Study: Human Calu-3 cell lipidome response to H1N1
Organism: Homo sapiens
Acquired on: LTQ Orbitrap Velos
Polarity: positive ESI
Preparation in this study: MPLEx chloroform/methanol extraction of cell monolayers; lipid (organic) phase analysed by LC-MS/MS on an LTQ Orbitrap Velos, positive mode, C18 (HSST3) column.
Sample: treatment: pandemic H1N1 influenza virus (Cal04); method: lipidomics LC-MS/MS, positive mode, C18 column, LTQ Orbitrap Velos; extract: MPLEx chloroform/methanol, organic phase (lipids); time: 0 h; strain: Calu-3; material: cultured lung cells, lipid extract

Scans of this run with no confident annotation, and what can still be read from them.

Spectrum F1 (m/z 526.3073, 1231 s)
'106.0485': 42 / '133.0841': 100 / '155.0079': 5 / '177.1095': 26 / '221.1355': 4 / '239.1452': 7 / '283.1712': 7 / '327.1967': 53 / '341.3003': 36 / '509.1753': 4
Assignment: Ion formula probably C33H40N3O3+. A better scan would help confirm this.
Annotated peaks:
  327.1967: C21H27O3+

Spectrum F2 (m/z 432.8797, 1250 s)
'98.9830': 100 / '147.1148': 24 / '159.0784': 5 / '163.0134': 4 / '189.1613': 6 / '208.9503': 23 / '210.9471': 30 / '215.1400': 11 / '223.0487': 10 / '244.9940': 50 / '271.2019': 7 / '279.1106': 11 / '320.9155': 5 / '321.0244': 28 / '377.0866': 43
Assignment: Likely inorganic or metal-containing ion. A better scan would help confirm this.

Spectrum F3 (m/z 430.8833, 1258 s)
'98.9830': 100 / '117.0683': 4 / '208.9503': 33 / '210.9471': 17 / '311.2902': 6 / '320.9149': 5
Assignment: Likely inorganic or metal-containing ion.

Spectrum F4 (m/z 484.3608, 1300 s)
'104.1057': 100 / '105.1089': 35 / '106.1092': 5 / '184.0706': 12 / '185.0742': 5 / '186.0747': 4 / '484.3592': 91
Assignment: Ion formula probably C24H53NO6P+. What was isolated is the M+2 isotope of that ion.

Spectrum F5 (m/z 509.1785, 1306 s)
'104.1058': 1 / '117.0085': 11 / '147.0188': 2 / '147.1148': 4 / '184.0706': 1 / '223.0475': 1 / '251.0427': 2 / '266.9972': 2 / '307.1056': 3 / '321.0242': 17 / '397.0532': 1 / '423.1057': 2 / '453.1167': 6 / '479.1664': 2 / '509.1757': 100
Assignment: Mass differences fit CH2O to 479.1664, C4H8 to 453.1167.

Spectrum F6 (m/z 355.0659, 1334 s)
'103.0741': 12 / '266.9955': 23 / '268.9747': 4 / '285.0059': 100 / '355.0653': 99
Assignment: Likely siloxane background ion.

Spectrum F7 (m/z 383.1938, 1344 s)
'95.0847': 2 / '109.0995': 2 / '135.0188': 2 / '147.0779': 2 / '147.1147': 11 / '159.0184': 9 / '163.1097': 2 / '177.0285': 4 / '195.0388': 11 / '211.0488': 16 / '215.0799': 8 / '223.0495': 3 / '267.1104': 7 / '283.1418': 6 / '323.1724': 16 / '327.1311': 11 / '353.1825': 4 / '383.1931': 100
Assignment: Mass differences fit CH2O to 353.1825, C4H8 to 327.1311, C2H4O2 to 323.1724. By mass alone: 95.0847 C7H11+.

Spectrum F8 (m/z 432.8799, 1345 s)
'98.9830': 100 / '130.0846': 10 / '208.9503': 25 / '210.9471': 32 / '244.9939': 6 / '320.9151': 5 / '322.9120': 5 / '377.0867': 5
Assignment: Likely inorganic or metal-containing ion.

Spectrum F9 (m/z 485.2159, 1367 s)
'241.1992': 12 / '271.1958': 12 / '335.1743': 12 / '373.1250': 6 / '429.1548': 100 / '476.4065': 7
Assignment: Ion formula probably C25H34NaO8+. A better scan would help confirm this.

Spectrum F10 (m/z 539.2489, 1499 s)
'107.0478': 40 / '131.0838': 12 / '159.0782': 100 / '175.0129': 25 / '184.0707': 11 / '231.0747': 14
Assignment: [M+Na]+ of C29H35F3N2O3, probably Siponimod, CCc1cc(C(C)=NOCc2ccc(C3CCCCC3)c(C(F)(F)F)c2)ccc1CN1CC(C(=O)O)C1. A better scan would help confirm this.
Annotated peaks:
  159.0782: C9H12NaO+
Possible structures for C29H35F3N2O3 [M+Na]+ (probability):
  Siponimod, CCc1cc(C(C)=NOCc2ccc(C3CCCCC3)c(C(F)(F)F)c2)ccc1CN1CC(C(=O)O)C1 0.75
  something else 0.25

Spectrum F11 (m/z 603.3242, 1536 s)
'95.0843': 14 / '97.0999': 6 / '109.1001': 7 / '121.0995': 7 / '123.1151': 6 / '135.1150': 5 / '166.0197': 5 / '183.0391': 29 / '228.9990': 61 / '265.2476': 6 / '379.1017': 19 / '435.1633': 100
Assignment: Ranked ion formulas (unconfirmed): C30H48N2NaO9+ (68% of fragment height).

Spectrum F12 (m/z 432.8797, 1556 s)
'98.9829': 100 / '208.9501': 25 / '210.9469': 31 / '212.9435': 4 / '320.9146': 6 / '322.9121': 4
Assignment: Likely inorganic or metal-containing ion.

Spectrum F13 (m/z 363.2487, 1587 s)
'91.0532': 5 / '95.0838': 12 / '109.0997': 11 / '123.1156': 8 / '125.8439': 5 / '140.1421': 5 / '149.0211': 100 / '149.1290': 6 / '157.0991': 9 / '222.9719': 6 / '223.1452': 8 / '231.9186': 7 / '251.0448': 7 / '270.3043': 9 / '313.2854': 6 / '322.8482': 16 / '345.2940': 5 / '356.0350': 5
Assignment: Ion formula probably C20H36NaO4+. A better scan would help confirm this.
Annotated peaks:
  91.0532: C7H7+
  149.0211: C6H6NaO3+
Possible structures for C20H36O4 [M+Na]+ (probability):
  Bis(2-ethylhexyl), CCCCC(CC)COC(=O)C=CC(=O)OCC(CC)CCCC 0.30
  bis(6-methylheptyl) (Z)-but-2-enedioate, CC(C)CCCCCOC(=O)C=CC(=O)OCCCCCC(C)C 0.10
  2-Butenedioic acid (2Z)-, dioctyl ester, CCCCCCCCOC(=O)C=CC(=O)OCCCCCCCC 0.06
  something else 0.54

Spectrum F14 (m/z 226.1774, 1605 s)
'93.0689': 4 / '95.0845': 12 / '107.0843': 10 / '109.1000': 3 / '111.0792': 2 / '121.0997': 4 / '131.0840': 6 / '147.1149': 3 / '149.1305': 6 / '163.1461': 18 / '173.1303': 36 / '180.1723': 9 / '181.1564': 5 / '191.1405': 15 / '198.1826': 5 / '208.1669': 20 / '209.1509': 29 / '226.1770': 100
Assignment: Mass differences fit NH3 to 209.1509, H2O to 208.1669, H2O + NH3 to 191.1405, CH2O2 to 180.1723.

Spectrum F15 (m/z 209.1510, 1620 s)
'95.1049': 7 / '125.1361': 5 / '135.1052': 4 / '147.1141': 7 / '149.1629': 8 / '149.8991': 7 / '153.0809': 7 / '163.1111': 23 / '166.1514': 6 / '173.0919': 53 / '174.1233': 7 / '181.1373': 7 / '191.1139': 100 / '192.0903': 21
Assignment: No annotation.

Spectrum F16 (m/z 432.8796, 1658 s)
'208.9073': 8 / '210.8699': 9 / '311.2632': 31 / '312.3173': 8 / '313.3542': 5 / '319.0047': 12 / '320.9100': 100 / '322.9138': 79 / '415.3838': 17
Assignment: Likely inorganic or metal-containing ion. A better scan would help confirm this.

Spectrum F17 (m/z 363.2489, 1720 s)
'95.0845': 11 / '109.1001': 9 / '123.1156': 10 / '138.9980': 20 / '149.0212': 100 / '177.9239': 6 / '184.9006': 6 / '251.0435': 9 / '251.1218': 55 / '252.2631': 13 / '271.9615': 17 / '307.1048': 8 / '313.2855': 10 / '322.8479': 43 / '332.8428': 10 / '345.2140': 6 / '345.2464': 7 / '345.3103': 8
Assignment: Ion formula probably C20H36NaO4+. A better scan would help confirm this.

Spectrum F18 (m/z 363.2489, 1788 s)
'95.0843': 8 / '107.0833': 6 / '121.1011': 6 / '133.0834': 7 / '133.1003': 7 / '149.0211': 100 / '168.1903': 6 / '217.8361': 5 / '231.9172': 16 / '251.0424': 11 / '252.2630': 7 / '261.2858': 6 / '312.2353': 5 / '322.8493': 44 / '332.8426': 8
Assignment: By mass alone: 133.1003 C10H13+, 121.1011 C9H13+.

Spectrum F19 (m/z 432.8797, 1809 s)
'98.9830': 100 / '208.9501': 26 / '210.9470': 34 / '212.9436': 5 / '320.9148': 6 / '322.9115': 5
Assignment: Likely inorganic or metal-containing ion.

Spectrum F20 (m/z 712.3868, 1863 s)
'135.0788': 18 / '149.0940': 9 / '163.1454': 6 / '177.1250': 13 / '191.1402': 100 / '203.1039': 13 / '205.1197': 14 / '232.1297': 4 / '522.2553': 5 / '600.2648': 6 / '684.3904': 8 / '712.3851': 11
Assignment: Ranked ion formulas (unconfirmed): C34H59NNaO13+ (90% of fragment height).

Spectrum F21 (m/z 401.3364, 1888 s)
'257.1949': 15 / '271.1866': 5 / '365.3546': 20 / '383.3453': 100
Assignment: Ion formula probably C22H45N2O4+. A better scan would help confirm this. Some main peaks are unassigned, so the spectrum may be mixed.

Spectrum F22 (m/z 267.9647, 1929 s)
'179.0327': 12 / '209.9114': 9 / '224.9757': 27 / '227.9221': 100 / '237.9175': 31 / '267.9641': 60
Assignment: Likely inorganic or metal-containing ion.

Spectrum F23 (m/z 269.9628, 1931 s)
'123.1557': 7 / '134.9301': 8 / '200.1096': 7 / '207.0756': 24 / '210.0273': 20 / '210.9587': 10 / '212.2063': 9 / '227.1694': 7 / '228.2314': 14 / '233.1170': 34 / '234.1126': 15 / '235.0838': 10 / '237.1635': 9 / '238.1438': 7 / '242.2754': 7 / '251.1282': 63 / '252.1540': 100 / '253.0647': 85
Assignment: Likely inorganic or metal-containing ion. A better scan would help confirm this.

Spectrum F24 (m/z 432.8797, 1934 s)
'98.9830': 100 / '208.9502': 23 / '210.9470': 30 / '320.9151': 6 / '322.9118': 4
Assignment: Likely inorganic or metal-containing ion.

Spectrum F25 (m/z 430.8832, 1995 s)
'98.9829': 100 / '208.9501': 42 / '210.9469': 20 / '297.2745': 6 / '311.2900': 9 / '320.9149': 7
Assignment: Likely inorganic or metal-containing ion.
